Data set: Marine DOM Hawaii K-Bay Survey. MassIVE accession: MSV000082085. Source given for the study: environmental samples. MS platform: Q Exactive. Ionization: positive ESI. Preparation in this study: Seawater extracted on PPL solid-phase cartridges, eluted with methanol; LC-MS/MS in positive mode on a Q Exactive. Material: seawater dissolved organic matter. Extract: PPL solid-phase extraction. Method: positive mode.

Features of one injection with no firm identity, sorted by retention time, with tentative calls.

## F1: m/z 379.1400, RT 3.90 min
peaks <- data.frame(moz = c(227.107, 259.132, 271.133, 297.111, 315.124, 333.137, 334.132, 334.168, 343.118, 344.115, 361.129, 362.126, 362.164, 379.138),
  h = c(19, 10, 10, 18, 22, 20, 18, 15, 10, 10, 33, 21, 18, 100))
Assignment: Tentative composition C19H23O8+. This scan alone may not settle the call. Estimated probability 0.82.
Assigned peaks: m/z 379.138 C19H23O8+ precursor; m/z 361.129 C19H21O7+ loss of H2O; m/z 343.118 C19H19O6+ loss of 2 H2O; m/z 315.124 C18H19O5+ loss of CH2O2 + H2O; m/z 297.111 C18H17O4+ loss of CH6O4; m/z 271.133 C17H19O3+; m/z 259.132 C16H19O3+; m/z 227.107 C15H15O2+

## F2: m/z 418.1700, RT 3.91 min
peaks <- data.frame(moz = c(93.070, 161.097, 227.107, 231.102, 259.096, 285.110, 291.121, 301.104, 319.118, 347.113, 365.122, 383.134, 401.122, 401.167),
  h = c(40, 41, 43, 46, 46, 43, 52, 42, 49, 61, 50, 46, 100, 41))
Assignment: Tentative composition C18H28NO10+. Estimated probability 0.75.
Assigned peaks: m/z 401.167 C18H27NO9+•; m/z 383.134 C18H23O9+ loss of H2O + NH3; m/z 365.122 C18H21O8+ loss of 2 H2O + NH3; m/z 347.113 C18H19O7+ loss of H9NO3; m/z 319.118 C17H19O6+ loss of CH9NO4; m/z 259.096 C15H15O4+; m/z 227.107 C15H15O2+; m/z 161.097 C11H13O+; m/z 93.070 C7H9+

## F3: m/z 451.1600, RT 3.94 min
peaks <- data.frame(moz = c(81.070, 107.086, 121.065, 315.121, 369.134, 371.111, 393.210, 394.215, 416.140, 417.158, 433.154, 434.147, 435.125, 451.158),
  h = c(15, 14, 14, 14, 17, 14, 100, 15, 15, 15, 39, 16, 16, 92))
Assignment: Tentative composition C22H27O10+. This scan alone may not settle the call.

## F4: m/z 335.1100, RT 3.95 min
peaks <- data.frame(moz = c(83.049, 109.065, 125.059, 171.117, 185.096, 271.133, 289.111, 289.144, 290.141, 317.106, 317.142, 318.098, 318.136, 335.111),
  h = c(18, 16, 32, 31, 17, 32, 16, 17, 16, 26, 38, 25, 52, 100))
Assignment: Tentative composition C15H20NaO7+. Another ion of the same compound would help confirm this.

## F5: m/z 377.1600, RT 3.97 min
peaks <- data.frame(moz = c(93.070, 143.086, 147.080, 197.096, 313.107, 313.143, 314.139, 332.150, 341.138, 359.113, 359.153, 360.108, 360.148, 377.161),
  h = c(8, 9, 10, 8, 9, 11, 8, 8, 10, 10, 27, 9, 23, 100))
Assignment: Tentative composition C20H25O7+. Estimated probability 0.69.
Assigned peaks: m/z 377.161 C20H25O7+ precursor; m/z 341.138 C20H21O5+ loss of 2 H2O; m/z 313.143 C19H21O4+ loss of CH2O2 + H2O; m/z 313.107 C18H17O5+ loss of C2H8O2; m/z 197.096 C14H13O+; m/z 147.080 C10H11O+; m/z 143.086 C11H11+; m/z 93.070 C7H9+
Chance of each structure for C20H24O7 [M+H]+: Ailanthone, C=C1C(O)C2(O)OCC34C(CC5C(C)=CC(=O)C(O)C5(C)C23)OC(=O)CC14 (0.34); none of these (0.66)

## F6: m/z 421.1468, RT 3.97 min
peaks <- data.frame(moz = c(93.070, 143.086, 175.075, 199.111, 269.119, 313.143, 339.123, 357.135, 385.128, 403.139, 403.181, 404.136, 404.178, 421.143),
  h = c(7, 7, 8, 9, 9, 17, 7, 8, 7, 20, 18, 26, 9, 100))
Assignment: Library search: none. No confident formula. Mass differences fit 2 H2O to 385.128. Low-mass fragments fit 143.086 C11H11+, 93.070 C7H9+.

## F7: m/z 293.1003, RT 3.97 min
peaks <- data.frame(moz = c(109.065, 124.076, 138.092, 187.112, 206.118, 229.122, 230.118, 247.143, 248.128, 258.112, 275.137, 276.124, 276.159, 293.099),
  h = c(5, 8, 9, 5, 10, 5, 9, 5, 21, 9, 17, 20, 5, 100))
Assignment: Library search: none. No confident formula. Low-mass fragments fit 138.092 C8H12NO+, 124.076 C7H10NO+, 109.065 C7H9O+.

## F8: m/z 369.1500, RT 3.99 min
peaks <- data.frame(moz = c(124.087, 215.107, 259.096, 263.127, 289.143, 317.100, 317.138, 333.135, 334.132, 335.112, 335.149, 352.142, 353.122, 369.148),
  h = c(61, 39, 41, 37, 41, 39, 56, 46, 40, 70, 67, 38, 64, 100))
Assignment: Likely metal adduct ion. Estimated probability 0.51.

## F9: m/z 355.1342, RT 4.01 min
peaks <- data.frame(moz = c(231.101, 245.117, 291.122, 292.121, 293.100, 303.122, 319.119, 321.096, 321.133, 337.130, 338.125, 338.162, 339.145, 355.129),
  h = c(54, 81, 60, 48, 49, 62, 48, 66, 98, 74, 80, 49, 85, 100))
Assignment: Likely metal adduct ion. Estimated probability 0.53.

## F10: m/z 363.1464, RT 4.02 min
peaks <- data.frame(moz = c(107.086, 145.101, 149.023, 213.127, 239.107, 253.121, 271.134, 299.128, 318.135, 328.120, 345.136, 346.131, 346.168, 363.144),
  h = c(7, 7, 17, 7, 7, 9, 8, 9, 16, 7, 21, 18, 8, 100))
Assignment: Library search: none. No confident formula. Mass differences fit H2O to 345.136. Low-mass fragments fit 145.101 C11H13+, 107.086 C8H11+.

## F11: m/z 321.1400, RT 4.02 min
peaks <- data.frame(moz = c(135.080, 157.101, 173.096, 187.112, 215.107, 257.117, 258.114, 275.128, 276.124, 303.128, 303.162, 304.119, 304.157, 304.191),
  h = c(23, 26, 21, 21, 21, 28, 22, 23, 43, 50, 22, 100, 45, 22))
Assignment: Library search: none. No confident formula. Low-mass fragments fit 157.101 C12H13+.

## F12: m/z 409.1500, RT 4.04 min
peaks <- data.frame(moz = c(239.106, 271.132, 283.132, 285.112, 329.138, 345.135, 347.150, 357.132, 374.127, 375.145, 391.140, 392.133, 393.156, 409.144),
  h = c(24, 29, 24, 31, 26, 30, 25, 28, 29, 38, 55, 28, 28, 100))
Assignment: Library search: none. Candidate ion formulas, none certain: C20H25O9+ (71% of fragment height); C21H21N4O5+ (77% of fragment height). If right, neutral C20H24O9, [M+H]+. Under C20H25O9+: peaks explained: 391.140 C20H23O8+, 347.150 C19H23O6+, 329.138 C19H21O5+, 285.112 C17H17O4+, 283.132 C18H19O3+, 271.132 C17H19O3+, 239.106 C16H15O2+. Mass differences fit H2O to 391.140, CH2O2 + H2O to 345.135.

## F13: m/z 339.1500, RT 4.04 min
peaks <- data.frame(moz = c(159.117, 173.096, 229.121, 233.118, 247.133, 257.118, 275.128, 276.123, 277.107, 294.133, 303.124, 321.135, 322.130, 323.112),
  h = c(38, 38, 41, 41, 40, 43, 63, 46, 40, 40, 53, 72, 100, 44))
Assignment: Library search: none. No confident formula. Low-mass fragments fit 159.117 C12H15+.

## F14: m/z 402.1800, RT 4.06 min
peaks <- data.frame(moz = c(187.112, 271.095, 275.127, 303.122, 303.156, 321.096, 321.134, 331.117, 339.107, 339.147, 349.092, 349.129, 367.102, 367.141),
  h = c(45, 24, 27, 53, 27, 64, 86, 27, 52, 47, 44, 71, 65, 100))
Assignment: Likely metal adduct ion. This scan alone may not settle the call. Estimated probability 0.84.

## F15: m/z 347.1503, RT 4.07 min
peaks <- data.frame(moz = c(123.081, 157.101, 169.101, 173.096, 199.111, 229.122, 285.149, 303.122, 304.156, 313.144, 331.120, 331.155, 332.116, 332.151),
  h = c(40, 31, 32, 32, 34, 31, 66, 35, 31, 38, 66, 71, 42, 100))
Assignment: Tentative composition C19H23O6+. Possibly formed in the source. Estimated probability 0.56.
Assigned peaks: m/z 303.122 C17H19O5+ loss of C2H4O; m/z 285.149 C18H21O3+ loss of CH2O3; m/z 229.122 C15H17O2+; m/z 199.111 C14H15O+; m/z 173.096 C12H13O+; m/z 169.101 C13H13+; m/z 157.101 C12H13+; m/z 123.081 C8H11O+

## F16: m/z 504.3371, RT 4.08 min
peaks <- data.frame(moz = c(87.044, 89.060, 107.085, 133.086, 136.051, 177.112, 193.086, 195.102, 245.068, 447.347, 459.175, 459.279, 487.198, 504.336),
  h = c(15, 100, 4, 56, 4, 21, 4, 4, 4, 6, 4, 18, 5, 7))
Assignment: Tentatively CCOCCOCCOCCOCCOCCOCCOCCOCCOCCOCCO (C22H46O11, [M+NH4]+). Estimated probability 0.61.
Assigned peaks: m/z 504.336 C22H50NO11+ precursor; m/z 459.279 C20H43O11+ loss of C2H7N; m/z 195.102 C11H15O3+; m/z 193.086 C11H13O3+; m/z 177.112 C8H17O4+; m/z 133.086 C6H13O3+; m/z 107.085 C8H11+; m/z 89.060 C4H9O2+; m/z 87.044 C4H7O2+
Chance of each structure for C22H46O11 [M+NH4]+: CCOCCOCCOCCOCCOCCOCCOCCOCCOCCOCCO (0.61); OCCOCCOCCOCCOCCCCOCCOCCOCCOCCOCCO (0.03); none of these (0.36)

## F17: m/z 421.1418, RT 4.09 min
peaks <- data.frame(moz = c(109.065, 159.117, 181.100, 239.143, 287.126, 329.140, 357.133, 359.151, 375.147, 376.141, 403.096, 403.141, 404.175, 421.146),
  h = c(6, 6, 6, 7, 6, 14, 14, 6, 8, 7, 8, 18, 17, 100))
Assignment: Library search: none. No confident formula. Low-mass fragments fit 159.117 C12H15+, 109.065 C7H9O+.

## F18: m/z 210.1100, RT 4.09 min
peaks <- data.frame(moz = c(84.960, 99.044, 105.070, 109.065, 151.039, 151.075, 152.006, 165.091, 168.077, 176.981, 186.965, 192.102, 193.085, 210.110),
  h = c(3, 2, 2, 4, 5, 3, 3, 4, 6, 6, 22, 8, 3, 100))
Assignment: Composition C9H17NNaO3+; not identified further. Another ion of the same compound would help confirm this.

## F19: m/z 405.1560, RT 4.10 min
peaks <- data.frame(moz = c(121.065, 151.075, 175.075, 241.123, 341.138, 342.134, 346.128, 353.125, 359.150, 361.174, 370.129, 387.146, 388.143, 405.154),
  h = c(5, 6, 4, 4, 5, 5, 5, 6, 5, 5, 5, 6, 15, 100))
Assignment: Tentative composition C21H25O8+. This scan alone may not settle the call. Estimated probability 0.72.
Assigned peaks: m/z 405.154 C21H25O8+ precursor; m/z 387.146 C21H23O7+ loss of H2O; m/z 359.150 C20H23O6+ loss of CH2O2; m/z 353.125 C17H21O8+ loss of C4H4; m/z 341.138 C20H21O5+ loss of CH2O2 + H2O; m/z 241.123 C16H17O2+; m/z 175.075 C11H11O2+; m/z 151.075 C9H11O2+; m/z 121.065 C8H9O+

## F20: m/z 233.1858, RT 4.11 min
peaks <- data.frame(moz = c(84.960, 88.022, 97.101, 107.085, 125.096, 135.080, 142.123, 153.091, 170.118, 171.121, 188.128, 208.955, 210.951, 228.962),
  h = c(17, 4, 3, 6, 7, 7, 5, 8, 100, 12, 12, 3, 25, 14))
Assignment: Ion C11H25N2O3+, likely [M+NH4]+ of C11H21NO3; structure open. Estimated probability 0.87.
Assigned peaks: m/z 188.128 C9H18NO3+ loss of C2H7N; m/z 170.118 C9H16NO2+ loss of C2H9NO; m/z 142.123 C8H16NO+ loss of C3H9NO2; m/z 125.096 C8H13O+; m/z 107.085 C8H11+
Chance of each structure for C11H21NO3 [M+NH4]+: ethyl 9-amino-9-oxononanoate, CCOC(=O)CCCCCCCC(N)=O (0.41); CN(C)C(=O)CCCCCCCC(=O)O (in silico) (0.03); none of these (0.56)

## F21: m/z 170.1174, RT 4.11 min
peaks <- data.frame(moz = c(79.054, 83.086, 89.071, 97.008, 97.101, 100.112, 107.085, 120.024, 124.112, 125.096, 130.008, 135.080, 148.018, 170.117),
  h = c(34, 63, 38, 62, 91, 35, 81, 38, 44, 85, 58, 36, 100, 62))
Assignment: Composition C9H16NO2+; not identified further. Estimated probability 1.00.
Assigned peaks: m/z 170.117 C9H16NO2+ precursor; m/z 135.080 C9H11O+ loss of H2O + NH3; m/z 125.096 C8H13O+ loss of CH3NO; m/z 124.112 C8H14N+ loss of CH2O2; m/z 107.085 C8H11+ loss of CH5NO2; m/z 100.112 C6H14N+ loss of C3H2O2; m/z 97.101 C7H13+ loss of C2H3NO2; m/z 83.086 C6H11+ loss of C3H5NO2; m/z 79.054 C6H7+ loss of C3H9NO2

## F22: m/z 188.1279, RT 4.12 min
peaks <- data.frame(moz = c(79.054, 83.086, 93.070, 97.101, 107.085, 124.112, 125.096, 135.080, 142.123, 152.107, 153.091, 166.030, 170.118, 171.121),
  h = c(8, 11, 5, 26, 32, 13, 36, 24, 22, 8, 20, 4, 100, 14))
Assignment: Tentatively 9-amino-9-oxononanoic acid, NC(=O)CCCCCCCC(=O)O (C9H17NO3, [M+H]+). Estimated probability 0.53.
Assigned peaks: m/z 170.118 C9H16NO2+ loss of H2O; m/z 153.091 C9H13O2+ loss of H2O + NH3; m/z 152.107 C9H14NO+ loss of 2 H2O; m/z 142.123 C8H16NO+ loss of CH2O2; m/z 135.080 C9H11O+ loss of 2 H2O + NH3; m/z 125.096 C8H13O+ loss of CH5NO2; m/z 124.112 C8H14N+ loss of CH2O2 + H2O; m/z 107.085 C8H11+ loss of CH7NO3; m/z 97.101 C7H13+ loss of C2H5NO3; m/z 93.070 C7H9+ loss of C2H9NO3; m/z 83.086 C6H11+; m/z 79.054 C6H7+
Chance of each structure for C9H17NO3 [M+H]+: 9-amino-9-oxononanoic acid, NC(=O)CCCCCCCC(=O)O (0.53); 8-amino-7-oxononanoic acid, CC(N)C(=O)CCCCCC(=O)O (0.07); 8-amino-2-methyl-8-oxooctanoic acid, CC(CCCCCC(N)=O)C(=O)O (0.05); none of these (0.35)

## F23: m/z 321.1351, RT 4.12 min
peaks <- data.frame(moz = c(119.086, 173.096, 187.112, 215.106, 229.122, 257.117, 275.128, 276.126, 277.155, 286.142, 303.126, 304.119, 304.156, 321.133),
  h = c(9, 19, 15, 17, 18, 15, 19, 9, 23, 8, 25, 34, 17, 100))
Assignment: Tentative composition C17H21O6+. Estimated probability 0.78.
Assigned peaks: m/z 321.133 C17H21O6+ precursor; m/z 275.128 C16H19O4+ loss of CH2O2; m/z 257.117 C16H17O3+ loss of CH2O2 + H2O; m/z 229.122 C15H17O2+ loss of C2H4O4; m/z 215.106 C14H15O2+; m/z 187.112 C13H15O+; m/z 173.096 C12H13O+; m/z 119.086 C9H11+

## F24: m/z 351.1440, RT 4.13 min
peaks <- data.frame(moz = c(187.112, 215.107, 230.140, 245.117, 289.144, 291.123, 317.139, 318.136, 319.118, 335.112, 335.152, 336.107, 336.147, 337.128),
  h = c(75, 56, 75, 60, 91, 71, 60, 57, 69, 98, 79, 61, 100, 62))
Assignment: Tentative composition C18H23O7+. Estimated probability 0.58.
Assigned peaks: m/z 337.128 C17H21O7+ loss of CH2; m/z 335.112 C17H19O7+ loss of CH4; m/z 319.118 C17H19O6+ loss of CH4O; m/z 291.123 C16H19O5+ loss of C2H4O2; m/z 289.144 C17H21O4+ loss of CH2O3; m/z 245.117 C15H17O3+; m/z 215.107 C14H15O2+; m/z 187.112 C13H15O+

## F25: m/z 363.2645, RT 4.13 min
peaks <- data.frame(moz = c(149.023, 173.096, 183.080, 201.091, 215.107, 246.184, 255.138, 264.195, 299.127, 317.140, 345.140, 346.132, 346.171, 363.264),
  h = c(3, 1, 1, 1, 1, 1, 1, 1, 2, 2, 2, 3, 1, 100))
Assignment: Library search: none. No confident formula.

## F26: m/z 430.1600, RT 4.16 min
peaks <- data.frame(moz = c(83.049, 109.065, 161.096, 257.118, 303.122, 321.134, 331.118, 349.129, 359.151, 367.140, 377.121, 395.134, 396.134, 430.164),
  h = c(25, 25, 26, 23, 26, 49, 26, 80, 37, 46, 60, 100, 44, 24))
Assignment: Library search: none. No confident formula. Low-mass fragments fit 83.049 C5H7O+.

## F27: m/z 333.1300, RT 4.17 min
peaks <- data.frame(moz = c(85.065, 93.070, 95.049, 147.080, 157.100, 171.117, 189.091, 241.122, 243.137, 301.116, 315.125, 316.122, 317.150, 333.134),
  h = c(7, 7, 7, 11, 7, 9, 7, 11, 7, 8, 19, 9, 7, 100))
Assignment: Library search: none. No confident formula. Low-mass fragments fit 171.117 C13H15+, 95.049 C6H7O+, 93.070 C7H9+, 85.065 C5H9O+.

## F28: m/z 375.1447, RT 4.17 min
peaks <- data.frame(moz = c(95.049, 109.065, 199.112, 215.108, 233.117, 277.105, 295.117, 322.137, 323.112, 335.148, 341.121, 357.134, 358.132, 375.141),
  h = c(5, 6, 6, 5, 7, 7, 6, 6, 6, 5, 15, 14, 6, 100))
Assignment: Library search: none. No confident formula. Mass differences fit H2O to 357.134. Low-mass fragments fit 95.049 C6H7O+.

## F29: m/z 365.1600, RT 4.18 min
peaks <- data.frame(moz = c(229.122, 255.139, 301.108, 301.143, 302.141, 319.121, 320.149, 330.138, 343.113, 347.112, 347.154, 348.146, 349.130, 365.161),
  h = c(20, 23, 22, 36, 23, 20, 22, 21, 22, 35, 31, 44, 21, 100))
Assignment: Tentative composition C19H25O7+. This scan alone may not settle the call. Estimated probability 0.78.
Assigned peaks: m/z 365.161 C19H25O7+ precursor; m/z 349.130 C18H21O7+ loss of CH4; m/z 301.143 C18H21O4+ loss of CH2O2 + H2O; m/z 301.108 C17H17O5+ loss of C2H8O2; m/z 255.139 C17H19O2+; m/z 229.122 C15H17O2+
